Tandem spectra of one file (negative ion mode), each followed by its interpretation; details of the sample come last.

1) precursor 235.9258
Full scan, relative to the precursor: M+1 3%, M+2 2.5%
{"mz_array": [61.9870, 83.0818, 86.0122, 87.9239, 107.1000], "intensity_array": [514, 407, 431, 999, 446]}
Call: Reads as inorganic or metal-containing ion. This scan alone may not settle the call. Estimated probability 0.78. Retention 0.7 min. Collision energy 60.

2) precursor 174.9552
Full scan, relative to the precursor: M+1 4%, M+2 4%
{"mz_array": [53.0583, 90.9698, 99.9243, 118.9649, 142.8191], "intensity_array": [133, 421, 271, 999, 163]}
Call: Reads as inorganic or metal-containing ion. Estimated probability 0.80. Retention 0.7 min. Collision energy 60.

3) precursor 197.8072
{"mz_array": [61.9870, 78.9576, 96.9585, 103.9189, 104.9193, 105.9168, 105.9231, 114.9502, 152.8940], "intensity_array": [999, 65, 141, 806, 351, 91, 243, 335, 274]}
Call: Reads as inorganic or metal-containing ion. Estimated probability 0.80. Retention 0.7 min. Collision energy 60.

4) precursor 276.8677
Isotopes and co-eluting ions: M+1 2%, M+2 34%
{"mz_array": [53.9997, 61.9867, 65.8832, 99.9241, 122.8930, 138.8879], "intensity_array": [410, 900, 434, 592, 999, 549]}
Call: Reads as inorganic or metal-containing ion. This scan alone may not settle the call. Estimated probability 0.78. Retention 0.8 min. Collision energy 60.

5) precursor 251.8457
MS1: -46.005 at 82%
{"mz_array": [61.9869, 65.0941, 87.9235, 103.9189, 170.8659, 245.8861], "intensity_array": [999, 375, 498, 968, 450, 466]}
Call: Reads as inorganic or metal-containing ion. Estimated probability 0.80. Retention 0.8 min. Collision energy 60.

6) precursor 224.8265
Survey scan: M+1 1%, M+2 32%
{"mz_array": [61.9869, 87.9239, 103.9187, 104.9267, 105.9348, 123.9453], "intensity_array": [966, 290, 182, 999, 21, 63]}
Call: Reads as inorganic or metal-containing ion. Estimated probability 0.80. Retention 0.8 min. Collision energy 60.

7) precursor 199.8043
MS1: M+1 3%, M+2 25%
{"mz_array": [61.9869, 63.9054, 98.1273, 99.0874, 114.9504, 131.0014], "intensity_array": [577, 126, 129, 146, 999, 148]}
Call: Reads as inorganic or metal-containing ion. Estimated probability 0.65. Retention 0.8 min. Collision energy 60.

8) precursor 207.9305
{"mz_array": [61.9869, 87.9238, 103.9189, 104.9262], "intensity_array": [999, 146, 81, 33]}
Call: Reads as inorganic or metal-containing ion. Estimated probability 0.80. The spectrum may be mixed. Retention 0.9 min. Collision energy 60.

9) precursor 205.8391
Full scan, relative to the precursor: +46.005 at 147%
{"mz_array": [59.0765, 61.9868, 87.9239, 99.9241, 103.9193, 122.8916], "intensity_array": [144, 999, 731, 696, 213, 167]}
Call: Reads as inorganic or metal-containing ion. This scan alone may not settle the call. Estimated probability 0.78. Retention 0.9 min. Collision energy 60.

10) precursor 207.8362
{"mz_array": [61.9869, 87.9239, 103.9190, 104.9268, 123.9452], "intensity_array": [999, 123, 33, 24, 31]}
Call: Reads as inorganic or metal-containing ion. Estimated probability 0.80. The spectrum may be mixed. Retention 0.9 min. Collision energy 60.

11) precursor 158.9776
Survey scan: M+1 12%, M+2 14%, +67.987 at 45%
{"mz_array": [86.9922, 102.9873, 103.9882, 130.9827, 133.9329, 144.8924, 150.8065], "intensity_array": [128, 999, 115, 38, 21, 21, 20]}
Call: Reads as inorganic or metal-containing ion. Estimated probability 0.80. Retention 1.1 min. Collision energy 60.

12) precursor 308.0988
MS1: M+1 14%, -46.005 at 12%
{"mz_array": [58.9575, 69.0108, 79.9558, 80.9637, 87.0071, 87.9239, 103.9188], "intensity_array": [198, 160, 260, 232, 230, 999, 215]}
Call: Composition C11H18NO9-; not identified further. This scan alone may not settle the call. Some main peaks are unassigned, so the spectrum may be mixed. Retention 1.6 min. Collision energy 60.

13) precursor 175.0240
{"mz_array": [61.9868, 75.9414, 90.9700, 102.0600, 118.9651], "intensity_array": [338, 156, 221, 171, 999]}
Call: Reads as inorganic or metal-containing ion. Estimated probability 0.80. The spectrum may be mixed. Retention 1.6 min. Collision energy 60.

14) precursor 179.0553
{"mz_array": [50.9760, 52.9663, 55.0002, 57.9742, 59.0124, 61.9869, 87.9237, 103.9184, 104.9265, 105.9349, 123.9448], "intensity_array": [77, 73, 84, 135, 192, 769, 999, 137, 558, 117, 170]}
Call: Reads as inorganic or metal-containing ion. Estimated probability 0.80. The spectrum may be mixed. Retention 1.6 min. Collision energy 60.

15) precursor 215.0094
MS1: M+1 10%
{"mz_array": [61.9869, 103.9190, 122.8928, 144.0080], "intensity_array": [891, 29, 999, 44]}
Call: Reads as inorganic or metal-containing ion. Estimated probability 0.80. Retention 1.7 min. Collision energy 60.

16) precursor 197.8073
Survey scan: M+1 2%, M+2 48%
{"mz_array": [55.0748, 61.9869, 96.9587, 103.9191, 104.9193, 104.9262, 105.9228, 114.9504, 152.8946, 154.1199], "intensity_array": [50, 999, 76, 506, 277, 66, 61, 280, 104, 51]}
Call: Reads as inorganic or metal-containing ion. Estimated probability 0.80. Retention 1.7 min. Collision energy 60.

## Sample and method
Mass spectrometer: Thermo Q Exactive Orbitrap
Preparation in this study: Feces (100 mg) extracted with 75% methanol, sonicated, centrifuged and filtered; reversed-phase UPLC HSS T3 column, Thermo Q Exactive Orbitrap.
Run type: pooled QC
Sample metadata: chromatography: Reversed phase; ACQUITY UPLC HSS T3 (100 x 2.1mm, 1.8um); duration: 2 weeks; material: Feces
Study: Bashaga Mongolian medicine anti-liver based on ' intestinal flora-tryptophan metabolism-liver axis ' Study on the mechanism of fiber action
